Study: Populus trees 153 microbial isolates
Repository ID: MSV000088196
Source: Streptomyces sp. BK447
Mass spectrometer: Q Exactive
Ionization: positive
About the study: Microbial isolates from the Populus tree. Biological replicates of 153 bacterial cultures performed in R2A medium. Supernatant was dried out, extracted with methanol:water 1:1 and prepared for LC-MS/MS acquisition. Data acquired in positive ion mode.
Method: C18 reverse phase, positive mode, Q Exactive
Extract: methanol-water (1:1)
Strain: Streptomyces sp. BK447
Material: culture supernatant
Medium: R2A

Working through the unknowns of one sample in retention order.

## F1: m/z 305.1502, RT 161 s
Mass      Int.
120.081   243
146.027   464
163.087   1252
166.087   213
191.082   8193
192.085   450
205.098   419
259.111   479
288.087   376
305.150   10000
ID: C16H21N2O4+; most likely C16H20N2O4 as [M+H]+. No structure assigned. This scan alone may not settle the call.
Peak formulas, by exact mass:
163.087 C9H11N2O+
191.082 C10H11N2O2+
205.098 C11H13N2O2+
305.150 precursor

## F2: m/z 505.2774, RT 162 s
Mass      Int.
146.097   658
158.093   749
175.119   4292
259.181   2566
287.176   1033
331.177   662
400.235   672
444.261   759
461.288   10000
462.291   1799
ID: C24H37N6O6+; most likely C24H36N6O6 as [M+H]+. No structure assigned.
Peak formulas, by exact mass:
146.097 C10H12N+
158.093 C6H12N3O2+
175.119 C6H15N4O2+
259.181 C16H23N2O+
287.176 C17H23N2O2+
331.177 C17H23N4O3+
400.235 C21H30N5O3+
444.261 C23H34N5O4+ (loss of CH3NO2)
461.288 C23H37N6O4+ (loss of CO2)

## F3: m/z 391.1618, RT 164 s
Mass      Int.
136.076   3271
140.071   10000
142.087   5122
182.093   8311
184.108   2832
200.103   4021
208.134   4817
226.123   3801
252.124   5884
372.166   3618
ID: C18H23N4O6+; most likely C18H22N4O6 as [M+H]+. No structure assigned.
Peak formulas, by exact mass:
136.076 C8H10NO+
140.071 C7H10NO2+
142.087 C7H12NO2+
182.093 C8H12N3O2+
184.108 C8H14N3O2+
200.103 C8H14N3O3+
208.134 C12H18NO2+
226.123 C15H16NO+
252.124 C13H18NO4+

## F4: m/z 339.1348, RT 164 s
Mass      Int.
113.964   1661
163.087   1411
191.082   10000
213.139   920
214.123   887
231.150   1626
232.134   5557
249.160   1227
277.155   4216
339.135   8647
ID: Best ion formula, uncertain: C19H19N2O4+. This scan alone may not settle the call.

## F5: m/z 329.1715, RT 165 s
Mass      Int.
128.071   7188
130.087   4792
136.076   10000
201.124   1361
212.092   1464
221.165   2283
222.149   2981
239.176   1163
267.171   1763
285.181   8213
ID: C15H25N2O6+; most likely C15H24N2O6 as [M+H]+. No structure assigned.
Peak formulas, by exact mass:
128.071 C6H10NO2+
130.087 C6H12NO2+
136.076 C8H10NO+
201.124 C9H17N2O3+
212.092 C10H14NO4+
221.165 C13H21N2O+
222.149 C13H20NO2+
239.176 C13H23N2O2+ (loss of C2H2O4)
267.171 C14H23N2O3+ (loss of CH2O3)
285.181 C14H25N2O4+ (loss of CO2)

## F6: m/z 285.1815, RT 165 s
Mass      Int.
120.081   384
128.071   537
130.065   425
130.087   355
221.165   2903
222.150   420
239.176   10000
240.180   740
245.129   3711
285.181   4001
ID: C14H25N2O4+; most likely C14H24N2O4 as [M+H]+. No structure assigned.
Peak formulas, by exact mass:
128.071 C6H10NO2+
130.065 C9H8N+
221.165 C13H21N2O+ (loss of CH2O2 + H2O)
222.150 C13H20NO2+ (loss of CH5NO2)
239.176 C13H23N2O2+ (loss of CH2O2)
285.181 precursor

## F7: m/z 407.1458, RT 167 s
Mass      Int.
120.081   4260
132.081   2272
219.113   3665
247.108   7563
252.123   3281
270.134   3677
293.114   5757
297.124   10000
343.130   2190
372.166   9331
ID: C19H23N2O8+; most likely C19H22N2O8 as [M+H]+. No structure assigned.
Peak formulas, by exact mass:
132.081 C9H10N+
219.113 C12H15N2O2+
247.108 C13H15N2O3+
252.123 C13H18NO4+
270.134 C13H20NO5+
293.114 C14H17N2O5+
297.124 C17H17N2O3+
343.130 C18H19N2O5+ (loss of CH2O2 + H2O)

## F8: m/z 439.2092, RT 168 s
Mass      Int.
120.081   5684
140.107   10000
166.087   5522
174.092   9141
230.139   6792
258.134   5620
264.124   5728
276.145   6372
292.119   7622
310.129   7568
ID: Fragments with one fitting formula: 166.087 C9H12NO2+, 140.107 C8H14NO+. No confident formula. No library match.

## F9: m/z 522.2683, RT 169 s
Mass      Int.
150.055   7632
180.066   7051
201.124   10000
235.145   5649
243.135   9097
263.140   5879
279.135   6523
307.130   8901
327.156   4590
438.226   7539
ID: No confident formula. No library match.

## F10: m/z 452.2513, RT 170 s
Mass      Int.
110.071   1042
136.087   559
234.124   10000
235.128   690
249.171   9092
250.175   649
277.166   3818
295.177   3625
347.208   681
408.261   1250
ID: Best ion formula, uncertain: C21H34N5O6+.
Peak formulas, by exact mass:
110.071 C5H8N3+
136.087 C7H10N3+
234.124 C12H16N3O2+
249.171 C13H21N4O+
277.166 C14H21N4O2+
295.177 C14H23N4O3+
347.208 C18H27N4O3+
408.261 C20H34N5O4+ (loss of CO2)

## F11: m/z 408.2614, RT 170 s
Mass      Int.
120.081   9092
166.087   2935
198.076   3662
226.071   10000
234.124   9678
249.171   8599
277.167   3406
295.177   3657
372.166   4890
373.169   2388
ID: C20H34N5O4+; most likely C20H33N5O4 as [M+H]+. No structure assigned. This scan alone may not settle the call.
Peak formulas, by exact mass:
166.087 C9H12NO2+
198.076 C9H12NO4+
234.124 C12H16N3O2+
249.171 C13H21N4O+
277.167 C14H21N4O2+
295.177 C14H23N4O3+

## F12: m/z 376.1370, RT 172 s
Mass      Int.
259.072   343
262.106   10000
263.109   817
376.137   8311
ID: Best ion formula, uncertain: C17H23NNaO7+.
Peak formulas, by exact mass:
262.106 C12H17NNaO4+
376.137 precursor

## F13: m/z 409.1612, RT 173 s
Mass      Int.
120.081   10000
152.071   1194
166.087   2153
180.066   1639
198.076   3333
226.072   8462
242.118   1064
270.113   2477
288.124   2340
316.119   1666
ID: Tentatively O=C(O)CCCC(=O)NC(CCC(=O)O)C(=O)NC(Cc1ccccc1)C(=O)O or a related isomer (C19H24N2O8, [M+H]+).
Peak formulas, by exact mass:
152.071 C8H10NO2+
166.087 C9H12NO2+
180.066 C9H10NO3+
198.076 C9H12NO4+
226.072 C10H12NO5+
242.118 C15H16NO2+
270.113 C16H16NO3+
288.124 C16H18NO4+
316.119 C17H18NO5+ (loss of C2H7NO3)

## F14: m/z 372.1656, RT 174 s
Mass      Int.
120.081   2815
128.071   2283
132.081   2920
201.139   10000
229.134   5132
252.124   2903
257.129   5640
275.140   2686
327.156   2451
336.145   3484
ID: Composition C17H26NO8+; not identified further. This scan alone may not settle the call. Some main peaks are unassigned, so the spectrum may be mixed.

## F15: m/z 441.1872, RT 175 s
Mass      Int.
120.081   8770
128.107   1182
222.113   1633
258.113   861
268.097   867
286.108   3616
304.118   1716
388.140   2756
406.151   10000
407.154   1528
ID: Best ion formula, uncertain: C20H29N2O9+.
Peak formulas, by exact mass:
128.107 C7H14NO+
222.113 C12H16NO3+
258.113 C15H16NO3+
304.118 C16H18NO5+
388.140 C20H22NO7+ (loss of 2 H2O + NH3)
406.151 C20H24NO8+ (loss of H2O + NH3)

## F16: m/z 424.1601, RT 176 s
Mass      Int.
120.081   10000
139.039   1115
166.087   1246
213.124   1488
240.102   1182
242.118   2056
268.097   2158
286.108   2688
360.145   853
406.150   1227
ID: C20H26NO9+; most likely C20H25NO9 as [M+H]+. No structure assigned.
Peak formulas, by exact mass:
139.039 C7H7O3+
166.087 C9H12NO2+
240.102 C15H14NO2+
242.118 C15H16NO2+
286.108 C16H16NO4+
360.145 C19H22NO6+ (loss of CH2O2 + H2O)
406.150 C20H24NO8+ (loss of H2O)

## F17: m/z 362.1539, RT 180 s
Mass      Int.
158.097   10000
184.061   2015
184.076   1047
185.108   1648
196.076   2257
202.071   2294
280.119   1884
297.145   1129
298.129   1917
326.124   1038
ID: Likely calcium adduct ion: CaC14H30N2O4S+.

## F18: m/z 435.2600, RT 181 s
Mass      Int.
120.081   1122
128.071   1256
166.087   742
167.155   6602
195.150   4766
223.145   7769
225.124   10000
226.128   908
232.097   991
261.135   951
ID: C22H35N4O5+; most likely C22H34N4O5 as [M+H]+. No structure assigned.
Peak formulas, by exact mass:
128.071 C6H10NO2+
166.087 C9H12NO2+
167.155 C10H19N2+
195.150 C11H19N2O+
223.145 C12H19N2O2+
225.124 C11H17N2O3+
232.097 C13H14NO3+
261.135 C13H17N4O2+

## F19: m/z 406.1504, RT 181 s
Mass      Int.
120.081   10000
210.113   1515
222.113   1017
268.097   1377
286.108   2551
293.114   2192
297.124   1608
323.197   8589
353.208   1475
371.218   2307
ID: Composition C20H24NO8+; not identified further. Some main peaks are unassigned, so the spectrum may be mixed.

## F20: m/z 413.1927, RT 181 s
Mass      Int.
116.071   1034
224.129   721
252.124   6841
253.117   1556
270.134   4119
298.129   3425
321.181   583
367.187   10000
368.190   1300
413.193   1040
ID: C19H29N2O8+; most likely C19H28N2O8 as [M+H]+. No structure assigned.
Peak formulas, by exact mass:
116.071 C5H10NO2+
224.129 C12H18NO3+
252.124 C13H18NO4+
270.134 C13H20NO5+
298.129 C14H20NO6+
321.181 C17H25N2O4+ (loss of C2H4O4)
367.187 C18H27N2O6+ (loss of CH2O2)
413.193 precursor

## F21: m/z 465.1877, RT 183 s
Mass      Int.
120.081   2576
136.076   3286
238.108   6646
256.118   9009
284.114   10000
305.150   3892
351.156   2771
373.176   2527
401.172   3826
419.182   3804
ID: C22H29N2O9+; most likely C22H28N2O9 as [M+H]+. No structure assigned.
Peak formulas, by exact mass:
136.076 C8H10NO+
238.108 C12H16NO4+
256.118 C12H18NO5+
284.114 C13H18NO6+
305.150 C16H21N2O4+
351.156 C17H23N2O6+
373.176 C20H25N2O5+ (loss of C2H4O4)
401.172 C21H25N2O6+ (loss of CH2O2 + H2O)
419.182 C21H27N2O7+ (loss of CH2O2)

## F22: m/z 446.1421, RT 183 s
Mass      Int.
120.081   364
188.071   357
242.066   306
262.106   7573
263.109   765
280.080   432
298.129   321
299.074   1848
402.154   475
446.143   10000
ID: Best ion formula, uncertain: C20H25NNaO9+.
Peak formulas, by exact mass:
188.071 C11H10NO2+
242.066 C10H12NO6+
262.106 C12H17NNaO4+
280.080 C11H15NNaO6+
298.129 C14H20NO6+
299.074 C11H16NaO8+
402.154 C19H25NNaO7+ (loss of CO2)
446.143 precursor

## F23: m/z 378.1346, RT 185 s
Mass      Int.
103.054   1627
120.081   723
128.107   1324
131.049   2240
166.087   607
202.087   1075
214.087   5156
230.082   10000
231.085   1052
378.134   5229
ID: Best ion formula, uncertain: C22H20NO5+.
Peak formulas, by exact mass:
103.054 C8H7+
131.049 C9H7O+
166.087 C9H12NO2+
202.087 C12H12NO2+
214.087 C13H12NO2+
230.082 C13H12NO3+
378.134 precursor

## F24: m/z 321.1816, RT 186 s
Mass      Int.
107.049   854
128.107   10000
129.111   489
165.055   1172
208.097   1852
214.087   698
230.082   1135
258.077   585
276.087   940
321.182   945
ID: C17H25N2O4+; most likely C17H24N2O4 as [M+H]+. No structure assigned.
Peak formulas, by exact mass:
107.049 C7H7O+
128.107 C7H14NO+
165.055 C9H9O3+
208.097 C11H14NO3+
321.182 precursor

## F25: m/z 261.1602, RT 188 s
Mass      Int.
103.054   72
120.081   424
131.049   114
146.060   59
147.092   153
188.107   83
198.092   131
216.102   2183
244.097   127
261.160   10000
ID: Neutral losses: C2H7N to 216.102. Tentative formulas, best first: C15H21N2O2+, score 0.88. Assuming C15H21N2O2+: assigned ions: 216.102 C13H14NO2+, 198.092 C13H12NO+, 147.092 C9H11N2+, 131.049 C9H7O+. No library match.

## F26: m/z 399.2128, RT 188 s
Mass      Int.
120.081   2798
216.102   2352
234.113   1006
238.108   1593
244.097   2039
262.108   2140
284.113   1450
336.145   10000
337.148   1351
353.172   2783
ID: Best ion formula, uncertain: C19H31N2O7+.
Peak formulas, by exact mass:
216.102 C13H14NO2+
234.113 C13H16NO3+
238.108 C12H16NO4+
284.113 C13H18NO6+
336.145 C17H22NO6+ (loss of C2H9NO)
353.172 C17H25N2O6+ (loss of C2H6O)

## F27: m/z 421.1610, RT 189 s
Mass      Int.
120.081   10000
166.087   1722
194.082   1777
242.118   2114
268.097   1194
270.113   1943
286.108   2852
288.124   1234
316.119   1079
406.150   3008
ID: Best ion formula, uncertain: C20H25N2O8+.
Peak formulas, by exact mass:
166.087 C9H12NO2+
194.082 C10H12NO3+
242.118 C15H16NO2+
268.097 C16H14NO3+
270.113 C16H16NO3+
286.108 C16H16NO4+
288.124 C16H18NO4+
316.119 C17H18NO5+

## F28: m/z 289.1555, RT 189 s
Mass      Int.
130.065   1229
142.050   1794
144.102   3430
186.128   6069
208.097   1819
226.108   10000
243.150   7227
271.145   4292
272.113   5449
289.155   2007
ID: C16H21N2O3+; most likely C16H20N2O3 as [M+H]+. No structure assigned.
Peak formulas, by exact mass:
130.065 C9H8N+
142.050 C6H8NO3+
144.102 C7H14NO2+
186.128 C13H16N+
208.097 C11H14NO3+ (loss of C5H7N)
243.150 C15H19N2O+ (loss of CH2O2)
271.145 C16H19N2O2+ (loss of H2O)
289.155 precursor

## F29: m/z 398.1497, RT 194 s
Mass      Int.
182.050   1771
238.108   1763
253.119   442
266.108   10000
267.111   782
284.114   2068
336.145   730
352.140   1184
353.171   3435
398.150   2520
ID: Tentatively 2-Methylthioribosyl-trans-zeatin, CSc1nc(NCC=C(C)CO)c2ncn(C3OC(CO)C(O)C3O)c2n1 (C16H23N5O5S, [M+H]+). This scan alone may not settle the call.
Structure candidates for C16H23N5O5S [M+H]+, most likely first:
2-Methylthioribosyl-trans-zeatin, CSc1nc(NCC=C(C)CO)c2ncn(C3OC(CO)C(O)C3O)c2n1, p=64%
not listed, p=36%
Peak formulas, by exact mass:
182.050 C6H8N5S+
238.108 C12H16NO4+
253.119 C12H17N2O4+
266.108 C11H16N5OS+
284.114 C14H14N5O2+
398.150 precursor

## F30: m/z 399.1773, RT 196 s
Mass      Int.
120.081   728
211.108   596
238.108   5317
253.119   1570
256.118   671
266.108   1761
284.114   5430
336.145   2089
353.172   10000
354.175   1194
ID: Best ion formula, uncertain: C18H27N2O8+.
Peak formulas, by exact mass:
211.108 C10H15N2O3+
238.108 C12H16NO4+
253.119 C12H17N2O4+
256.118 C12H18NO5+
284.114 C13H18NO6+
336.145 C17H22NO6+ (loss of CH5NO2)
353.172 C17H25N2O6+ (loss of CH2O2)
